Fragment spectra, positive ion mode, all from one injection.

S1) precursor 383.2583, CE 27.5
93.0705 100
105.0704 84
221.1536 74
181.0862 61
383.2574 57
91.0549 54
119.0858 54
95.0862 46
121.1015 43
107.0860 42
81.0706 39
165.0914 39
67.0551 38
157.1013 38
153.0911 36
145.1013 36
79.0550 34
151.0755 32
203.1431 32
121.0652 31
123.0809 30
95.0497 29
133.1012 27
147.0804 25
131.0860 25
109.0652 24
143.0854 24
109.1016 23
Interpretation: C25H35O3+; most likely C25H34O3 as [M+H]+. No structure assigned. Class: Prenol lipids.
Peak assignments: 67.0551: C5H7+ | 79.0550: C6H7+ | 81.0706: C6H9+ | 91.0549: C7H7+ | 93.0705: C7H9+ | 95.0497: C6H7O+ | 95.0862: C7H11+ | 105.0704: C8H9+ | 107.0860: C8H11+ | 109.0652: C7H9O+ | 109.1016: C8H13+ | 119.0858: C9H11+ | 121.0652: C8H9O+ | 121.1015: C9H13+ | 123.0809: C8H11O+ | 131.0860: C10H11+ | 133.1012: C10H13+ | 143.0854: C11H11+ | 145.1013: C11H13+ | 147.0804: C10H11O+ | 151.0755: C9H11O2+ | 153.0911: C9H13O2+ | 157.1013: C12H13+ | 165.0914: C10H13O2+ | 181.0862: C10H13O3+ | 203.1431: C14H19O+ loss of C11H16O2 | 221.1536: C14H21O2+ loss of C11H14O | 383.2574: C25H35O3+ (precursor)
Ranked candidates for C25H34O3 [M+H]+: 5,6-epoxy-3-hydroxy-5,6-dihydro-12'-apo-beta-caroten-12'-al, CC(C=O)=CC=CC=C(C)C=CC=C(C)C=CC12OC1(C)CC(O)CC2(C)C, p=0.25 | CC(C=O)=CC=CC=C(C)C=CC=C(C)C=C=C1C(C)(C)CC(O)CC1(C)O, p=0.04 | CC(C=CC=C(C)C=CC1=C(C)C(=O)C(O)CC1(C)C)=CC=CC=C(C)CO (in silico), p=0.03 | something else, p=0.68

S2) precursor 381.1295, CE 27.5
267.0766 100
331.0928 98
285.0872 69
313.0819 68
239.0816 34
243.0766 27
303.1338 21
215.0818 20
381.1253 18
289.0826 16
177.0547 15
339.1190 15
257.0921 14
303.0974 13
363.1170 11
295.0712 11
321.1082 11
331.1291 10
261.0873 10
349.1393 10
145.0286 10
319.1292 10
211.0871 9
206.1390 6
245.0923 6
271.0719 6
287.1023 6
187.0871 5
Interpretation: C17H21N2O8+; most likely C17H20N2O8 as [M+H]+. No structure assigned.
Peak assignments: 145.0286: C9H5O2+ | 177.0547: C10H9O3+ | 187.0871: C11H11N2O+ loss of C6H10O7 | 211.0871: C13H11N2O+ loss of C4H10O7 | 215.0818: C12H11N2O2+ loss of C5H10O6 | 239.0816: C14H11N2O2+ loss of C3H10O6 | 243.0766: C13H11N2O3+ loss of C4H10O5 | 245.0923: C13H13N2O3+ loss of C4H8O5 | 257.0921: C14H13N2O3+ loss of C3H8O5 | 261.0873: C13H13N2O4+ loss of C4H8O4 | 267.0766: C15H11N2O3+ loss of C2H10O5 | 271.0719: C14H11N2O4+ loss of C3H10O4 | 285.0872: C15H13N2O4+ loss of C2H8O4 | 287.1023: C15H15N2O4+ loss of C2H6O4 | 289.0826: C14H13N2O5+ loss of C3H8O3 | 295.0712: C16H11N2O4+ loss of CH10O4 | 303.0974: C15H15N2O5+ loss of C2H6O3 | 303.1338: C16H19N2O4+ loss of CH2O4 | 313.0819: C16H13N2O5+ loss of CH8O3 | 319.1292: C16H19N2O5+ loss of CH2O3 | 321.1082: C15H17N2O6+ loss of C2H4O2 | 331.0928: C16H15N2O6+ loss of CH6O2 | 339.1190: C15H19N2O7+ loss of C2H2O | 381.1253: C17H21N2O8+ (precursor)

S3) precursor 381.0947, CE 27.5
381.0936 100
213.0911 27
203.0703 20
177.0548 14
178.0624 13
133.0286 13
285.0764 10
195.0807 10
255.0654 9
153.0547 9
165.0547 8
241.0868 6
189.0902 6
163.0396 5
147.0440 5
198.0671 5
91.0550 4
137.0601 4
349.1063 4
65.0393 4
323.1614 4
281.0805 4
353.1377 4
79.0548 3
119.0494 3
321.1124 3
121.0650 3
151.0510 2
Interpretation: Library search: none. Candidate ion formulas, none certain: C19H18NaO7+ (78% of fragment height). The first would be C19H18O7 as [M+Na]+. Assuming C19H18NaO7+: peaks explained: 285.0764 C16H13O5+, 281.0805 C17H13O4+, 255.0654 C15H11O4+, 241.0868 C15H13O3+, 213.0911 C14H13O2+, 203.0703 C12H11O3+, 195.0807 C14H11O+, 177.0548 C10H9O3+, 165.0547 C9H9O3+, 163.0396 C9H7O3+, 153.0547 C8H9O3+, 147.0440 C9H7O2+, 137.0601 C8H9O2+, 133.0286 C8H5O2+, 121.0650 C8H9O+, 119.0494 C8H7O+, 91.0550 C7H7+, 79.0548 C6H7+, 65.0393 C5H5+.

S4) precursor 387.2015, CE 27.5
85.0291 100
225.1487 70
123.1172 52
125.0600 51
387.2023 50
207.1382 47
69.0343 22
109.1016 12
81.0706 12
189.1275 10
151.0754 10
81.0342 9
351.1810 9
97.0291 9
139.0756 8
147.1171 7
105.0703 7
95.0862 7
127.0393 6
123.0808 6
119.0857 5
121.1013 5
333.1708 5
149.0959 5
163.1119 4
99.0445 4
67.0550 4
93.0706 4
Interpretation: C19H31O8+; most likely C19H30O8 as [M+H]+. No structure assigned.
Peak assignments: 69.0343: C4H5O+ | 81.0342: C5H5O+ | 81.0706: C6H9+ | 85.0291: C4H5O2+ | 95.0862: C7H11+ | 97.0291: C5H5O2+ | 105.0703: C8H9+ | 109.1016: C8H13+ | 119.0857: C9H11+ | 121.1013: C9H13+ | 123.0808: C8H11O+ | 123.1172: C9H15+ | 125.0600: C7H9O2+ | 127.0393: C6H7O3+ | 139.0756: C8H11O2+ | 147.1171: C11H15+ | 149.0959: C10H13O+ | 151.0754: C9H11O2+ | 163.1119: C11H15O+ | 189.1275: C13H17O+ loss of C6H14O7 | 207.1382: C13H19O2+ loss of C6H12O6 | 225.1487: C13H21O3+ loss of C6H10O5 | 333.1708: C19H25O5+ loss of 3 H2O | 351.1810: C19H27O6+ loss of 2 H2O | 387.2023: C19H31O8+ (precursor)
Ranked candidates for C19H30O8 [M+H]+: CC(=O)C=C(O)C1=C(C)CC(OC2OC(CO)C(O)C(O)C2O)CC1(C)C, p=0.16 | CC(=O)C=CC12OC1(C)CC(OC1OC(CO)C(O)C(O)C1O)CC2(C)C, p=0.04 | something else, p=0.80

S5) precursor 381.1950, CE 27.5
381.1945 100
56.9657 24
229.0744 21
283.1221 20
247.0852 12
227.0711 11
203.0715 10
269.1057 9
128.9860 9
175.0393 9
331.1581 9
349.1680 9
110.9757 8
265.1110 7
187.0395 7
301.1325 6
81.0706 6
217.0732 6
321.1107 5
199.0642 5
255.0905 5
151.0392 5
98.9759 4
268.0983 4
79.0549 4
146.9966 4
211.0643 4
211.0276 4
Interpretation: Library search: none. No confident formula. Neutral losses: CH4O to 349.1680.

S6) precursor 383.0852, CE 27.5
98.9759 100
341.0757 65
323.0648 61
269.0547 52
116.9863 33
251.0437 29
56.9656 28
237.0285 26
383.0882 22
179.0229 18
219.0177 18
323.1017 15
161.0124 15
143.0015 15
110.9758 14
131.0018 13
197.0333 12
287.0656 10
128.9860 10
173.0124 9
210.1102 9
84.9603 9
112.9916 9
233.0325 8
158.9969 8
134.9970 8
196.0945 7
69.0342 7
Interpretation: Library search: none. No confident formula. Neutral losses: C2H2O to 341.0757, C2H4O2 to 323.0648, C5H8O4 to 251.0437, C6H10O4 to 237.0285.

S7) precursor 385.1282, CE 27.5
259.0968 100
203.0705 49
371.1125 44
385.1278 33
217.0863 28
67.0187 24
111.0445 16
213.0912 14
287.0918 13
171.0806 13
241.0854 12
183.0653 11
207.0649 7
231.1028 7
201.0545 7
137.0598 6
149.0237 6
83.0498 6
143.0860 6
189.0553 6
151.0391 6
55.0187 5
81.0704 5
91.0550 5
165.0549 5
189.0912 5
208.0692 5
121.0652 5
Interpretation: C21H21O7+; most likely C21H20O7 as [M+H]+. No structure assigned.
Peak assignments: 55.0187: C3H3O+ | 67.0187: C4H3O+ | 81.0704: C6H9+ | 83.0498: C5H7O+ | 91.0550: C7H7+ | 111.0445: C6H7O2+ | 121.0652: C8H9O+ | 137.0598: C8H9O2+ | 143.0860: C11H11+ | 149.0237: C8H5O3+ | 151.0391: C8H7O3+ | 165.0549: C9H9O3+ | 171.0806: C12H11O+ | 183.0653: C9H11O4+ | 189.0553: C11H9O3+ loss of C10H12O4 | 189.0912: C12H13O2+ loss of C9H8O5 | 201.0545: C12H9O3+ loss of C9H12O4 | 203.0705: C12H11O3+ loss of C9H10O4 | 207.0649: C11H11O4+ loss of C10H10O3 | 213.0912: C14H13O2+ loss of C7H8O5 | 217.0863: C13H13O3+ loss of C8H8O4 | 231.1028: C14H15O3+ loss of C7H6O4 | 241.0854: C15H13O3+ loss of C6H8O4 | 259.0968: C15H15O4+ loss of C6H6O3 | 287.0918: C16H15O5+ loss of C5H6O2 | 371.1125: C20H19O7+ loss of CH2 | 385.1278: C21H21O7+ (precursor)

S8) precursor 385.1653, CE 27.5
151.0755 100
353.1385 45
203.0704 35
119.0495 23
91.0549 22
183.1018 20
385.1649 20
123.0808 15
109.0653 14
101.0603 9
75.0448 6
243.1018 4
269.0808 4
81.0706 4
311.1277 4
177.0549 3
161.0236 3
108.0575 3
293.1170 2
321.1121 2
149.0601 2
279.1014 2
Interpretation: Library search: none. Candidate ion formulas, none certain: C22H25O6+ (86% of fragment height). Assuming C22H25O6+: fragment formulas: 353.1385 C21H21O5+, 269.0808 C16H13O4+, 243.1018 C15H15O3+, 203.0704 C12H11O3+, 183.1018 C10H15O3+, 151.0755 C9H11O2+, 123.0808 C8H11O+, 119.0495 C8H7O+, 109.0653 C7H9O+, 101.0603 C5H9O2+, 91.0549 C7H7+, 75.0448 C3H7O2+. Neutral losses: CH4O to 353.1385.

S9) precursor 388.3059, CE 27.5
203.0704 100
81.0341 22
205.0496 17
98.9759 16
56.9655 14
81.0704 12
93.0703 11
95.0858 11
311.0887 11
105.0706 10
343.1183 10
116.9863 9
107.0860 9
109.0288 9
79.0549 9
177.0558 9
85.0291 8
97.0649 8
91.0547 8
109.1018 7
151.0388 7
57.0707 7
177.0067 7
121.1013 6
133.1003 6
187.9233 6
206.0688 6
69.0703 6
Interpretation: Ion formula probably C21H42NO5+.

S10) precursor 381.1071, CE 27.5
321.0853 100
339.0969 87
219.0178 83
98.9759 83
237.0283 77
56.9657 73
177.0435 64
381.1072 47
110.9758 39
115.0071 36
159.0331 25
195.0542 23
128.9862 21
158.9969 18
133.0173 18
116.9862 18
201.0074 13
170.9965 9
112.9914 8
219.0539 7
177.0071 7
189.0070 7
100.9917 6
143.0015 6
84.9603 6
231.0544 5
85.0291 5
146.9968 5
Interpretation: Probably not a sample metabolite as such: calcium adduct ion, CaC10H28NO9Cl+.

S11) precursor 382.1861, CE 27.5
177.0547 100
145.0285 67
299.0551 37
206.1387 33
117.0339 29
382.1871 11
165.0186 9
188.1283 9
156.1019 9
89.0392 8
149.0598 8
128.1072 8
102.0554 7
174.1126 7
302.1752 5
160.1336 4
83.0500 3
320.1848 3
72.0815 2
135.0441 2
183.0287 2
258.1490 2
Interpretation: C19H28NO7+; most likely C19H27NO7 as [M+H]+. No structure assigned.
Peak assignments: 89.0392: C7H5+ | 102.0554: C4H8NO2+ | 117.0339: C8H5O+ | 128.1072: C7H14NO+ | 145.0285: C9H5O2+ | 149.0598: C9H9O2+ | 156.1019: C8H14NO2+ | 160.1336: C8H18NO2+ | 165.0186: C8H5O4+ | 174.1126: C8H16NO3+ | 177.0547: C10H9O3+ | 188.1283: C9H18NO3+ loss of C10H10O4 | 206.1387: C9H20NO4+ loss of C10H8O3 | 302.1752: C18H24NO3+ loss of CH4O4 | 382.1871: C19H28NO7+ (precursor)

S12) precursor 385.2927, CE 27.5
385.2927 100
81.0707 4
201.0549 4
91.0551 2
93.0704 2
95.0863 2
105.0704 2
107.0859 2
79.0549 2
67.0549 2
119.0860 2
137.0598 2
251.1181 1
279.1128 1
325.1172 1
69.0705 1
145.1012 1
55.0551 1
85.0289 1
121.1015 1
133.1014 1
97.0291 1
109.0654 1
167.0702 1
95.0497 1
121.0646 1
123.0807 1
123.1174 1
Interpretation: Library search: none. No confident formula. Low-mass fragments fit 145.1012 C11H13+, 137.0598 C8H9O2+, 133.1014 C10H13+, 123.1174 C9H15+, 123.0807 C8H11O+, 121.1015 C9H13+, 121.0646 C8H9O+, 119.0860 C9H11+, 109.0654 C7H9O+, 107.0859 C8H11+, 105.0704 C8H9+, 95.0497 C6H7O+, 93.0704 C7H9+, 85.0289 C4H5O2+.

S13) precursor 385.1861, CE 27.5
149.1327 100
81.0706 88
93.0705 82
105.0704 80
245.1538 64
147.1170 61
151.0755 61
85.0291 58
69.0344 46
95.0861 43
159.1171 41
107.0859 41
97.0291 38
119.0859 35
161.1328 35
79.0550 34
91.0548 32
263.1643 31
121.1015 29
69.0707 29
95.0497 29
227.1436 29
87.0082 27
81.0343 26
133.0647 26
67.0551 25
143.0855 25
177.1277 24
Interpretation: C19H29O8+; most likely C19H28O8 as [M+H]+. No structure assigned. Class: Carboxylic acids and derivatives.
Peak assignments: 67.0551: C5H7+ | 69.0344: C4H5O+ | 69.0707: C5H9+ | 79.0550: C6H7+ | 81.0343: C5H5O+ | 81.0706: C6H9+ | 85.0291: C4H5O2+ | 87.0082: C3H3O3+ | 91.0548: C7H7+ | 93.0705: C7H9+ | 95.0497: C6H7O+ | 95.0861: C7H11+ | 97.0291: C5H5O2+ | 105.0704: C8H9+ | 107.0859: C8H11+ | 119.0859: C9H11+ | 121.1015: C9H13+ | 133.0647: C9H9O+ | 143.0855: C11H11+ | 147.1170: C11H15+ | 149.1327: C11H17+ | 151.0755: C9H11O2+ | 159.1171: C12H15+ | 161.1328: C12H17+ | 177.1277: C12H17O+ | 227.1436: C16H19O+ loss of C3H10O7 | 245.1538: C16H21O2+ loss of C3H8O6 | 263.1643: C16H23O3+ loss of C3H6O5

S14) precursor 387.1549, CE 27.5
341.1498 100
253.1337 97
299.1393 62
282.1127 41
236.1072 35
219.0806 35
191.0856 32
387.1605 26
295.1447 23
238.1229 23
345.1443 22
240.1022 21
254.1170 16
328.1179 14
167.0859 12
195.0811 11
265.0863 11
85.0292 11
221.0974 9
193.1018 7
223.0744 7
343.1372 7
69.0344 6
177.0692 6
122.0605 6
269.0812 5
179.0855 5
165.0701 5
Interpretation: C20H23N2O6+; most likely C20H22N2O6 as [M+H]+. No structure assigned. Class: Carboxylic acids and derivatives.
Peak assignments: 69.0344: C4H5O+ | 85.0292: C4H5O2+ | 122.0605: C7H8NO+ | 165.0701: C13H9+ | 167.0859: C13H11+ | 177.0692: C14H9+ | 179.0855: C14H11+ | 191.0856: C15H11+ loss of C5H12N2O6 | 193.1018: C15H13+ loss of C5H10N2O6 | 195.0811: C14H11O+ loss of C6H12N2O5 | 219.0806: C16H11O+ loss of C4H12N2O5 | 221.0974: C16H13O+ loss of C4H10N2O5 | 236.1072: C16H14NO+ loss of C4H9NO5 | 238.1229: C16H16NO+ loss of C4H7NO5 | 240.1022: C15H14NO2+ loss of C5H9NO4 | 253.1337: C16H17N2O+ loss of C4H6O5 | 254.1170: C16H16NO2+ loss of C4H7NO4 | 265.0863: C17H13O3+ loss of C3H10N2O3 | 269.0812: C16H13O4+ loss of C4H10N2O2 | 282.1127: C17H16NO3+ loss of C3H7NO3 | 295.1447: C18H19N2O2+ loss of C2H4O4 | 299.1393: C17H19N2O3+ loss of C3H4O3 | 328.1179: C18H18NO5+ loss of C2H5NO | 341.1498: C19H21N2O4+ loss of CH2O2 | 345.1443: C18H21N2O5+ loss of C2H2O

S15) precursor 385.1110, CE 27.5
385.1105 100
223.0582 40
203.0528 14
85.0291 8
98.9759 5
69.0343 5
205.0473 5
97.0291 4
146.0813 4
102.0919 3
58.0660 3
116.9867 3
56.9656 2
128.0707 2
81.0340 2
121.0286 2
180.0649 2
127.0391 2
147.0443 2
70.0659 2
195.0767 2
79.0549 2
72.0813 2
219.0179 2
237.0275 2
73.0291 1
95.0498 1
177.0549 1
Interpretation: C15H22NaO10+; most likely C15H22O10 as [M+Na]+. No structure assigned.
Peak assignments: 69.0343: C4H5O+ | 79.0549: C6H7+ | 81.0340: C5H5O+ | 85.0291: C4H5O2+ | 97.0291: C5H5O2+ | 121.0286: C7H5O2+ | 127.0391: C6H7O3+ | 147.0443: C9H7O2+ | 203.0528: C6H12NaO6+ loss of C9H10O4 | 205.0473: C9H10NaO4+ loss of C6H12O6 | 223.0582: C9H12NaO5+ loss of C6H10O5 | 385.1105: C15H22NaO10+ (precursor)

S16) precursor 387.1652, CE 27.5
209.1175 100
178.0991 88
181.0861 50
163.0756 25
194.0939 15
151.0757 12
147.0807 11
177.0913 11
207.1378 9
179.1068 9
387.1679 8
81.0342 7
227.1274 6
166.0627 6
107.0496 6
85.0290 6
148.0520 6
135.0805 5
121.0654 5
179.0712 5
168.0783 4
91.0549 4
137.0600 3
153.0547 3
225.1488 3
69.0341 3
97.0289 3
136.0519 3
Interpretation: C18H27O9+; most likely C18H26O9 as [M+H]+. No structure assigned.
Peak assignments: 81.0342: C5H5O+ | 85.0290: C4H5O2+ | 107.0496: C7H7O+ | 121.0654: C8H9O+ | 135.0805: C9H11O+ | 147.0807: C10H11O+ | 151.0757: C9H11O2+ | 163.0756: C10H11O2+ | 177.0913: C11H13O2+ | 178.0991: C11H14O2+• | 179.0712: C10H11O3+ | 179.1068: C11H15O2+ | 181.0861: C10H13O3+ | 194.0939: C11H14O3+• | 207.1378: C13H19O2+ loss of C5H8O7 | 209.1175: C12H17O3+ loss of C6H10O6 | 227.1274: C12H19O4+ loss of C6H8O5 | 387.1679: C18H27O9+ (precursor)

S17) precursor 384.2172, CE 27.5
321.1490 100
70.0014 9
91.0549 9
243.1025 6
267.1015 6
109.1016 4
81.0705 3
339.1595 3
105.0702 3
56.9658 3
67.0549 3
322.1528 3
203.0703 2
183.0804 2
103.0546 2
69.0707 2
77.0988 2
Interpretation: Ion formula probably C23H30NO4+.
Peak assignments: 91.0549: C7H7+ | 243.1025: C15H15O3+ loss of C8H15NO | 267.1015: C17H15O3+ loss of C6H15NO | 321.1490: C21H21O3+ loss of C2H9NO

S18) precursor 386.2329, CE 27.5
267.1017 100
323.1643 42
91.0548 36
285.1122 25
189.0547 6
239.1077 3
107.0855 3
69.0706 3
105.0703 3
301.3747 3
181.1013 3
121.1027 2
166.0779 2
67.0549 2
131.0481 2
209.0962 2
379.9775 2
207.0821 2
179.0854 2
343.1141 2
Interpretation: Ion formula probably C23H32NO4+.
Peak assignments: 91.0548: C7H7+ | 189.0547: C11H9O3+ loss of C12H23NO | 285.1122: C17H17O4+ loss of C6H15N | 323.1643: C21H23O3+ loss of C2H9NO
Ranked candidates for C23H28O4 [M+NH4]+: CCOC(=O)c1c(CCc2ccccc2)cc(OC)c(CC=C(C)C)c1O, p=0.24 | something else, p=0.76

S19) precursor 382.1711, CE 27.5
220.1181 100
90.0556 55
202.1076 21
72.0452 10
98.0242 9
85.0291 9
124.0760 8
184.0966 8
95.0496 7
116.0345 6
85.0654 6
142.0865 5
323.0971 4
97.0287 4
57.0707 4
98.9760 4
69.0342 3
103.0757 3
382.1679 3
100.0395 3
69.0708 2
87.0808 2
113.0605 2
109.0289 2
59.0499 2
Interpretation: [M+H]+ of C15H27NO10; a weak lead is CC(C)(COC1OC(CO)C(O)C(O)C1O)C(O)C(=O)NCCC(=O)O or something close to it. Class: Fatty Acyls.
Peak assignments: 72.0452: C3H6NO+ | 85.0291: C4H5O2+ | 85.0654: C5H9O+ | 90.0556: C3H8NO2+ | 95.0496: C6H7O+ | 97.0287: C5H5O2+ | 98.0242: C4H4NO2+ | 116.0345: C4H6NO3+ | 124.0760: C7H10NO+ | 142.0865: C7H12NO2+ | 184.0966: C9H14NO3+ loss of C6H14O7 | 202.1076: C9H16NO4+ loss of C6H12O6 | 220.1181: C9H18NO5+ loss of C6H10O5 | 323.0971: C12H19O10+ loss of C3H9N | 382.1679: C15H28NO10+ (precursor)
Ranked candidates for C15H27NO10 [M+H]+: CC(C)(COC1OC(CO)C(O)C(O)C1O)C(O)C(=O)NCCC(=O)O, p=0.23 | something else, p=0.77

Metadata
Species named by the depositors: Amorpha fruticosa
Instrument: Q Exactive
Data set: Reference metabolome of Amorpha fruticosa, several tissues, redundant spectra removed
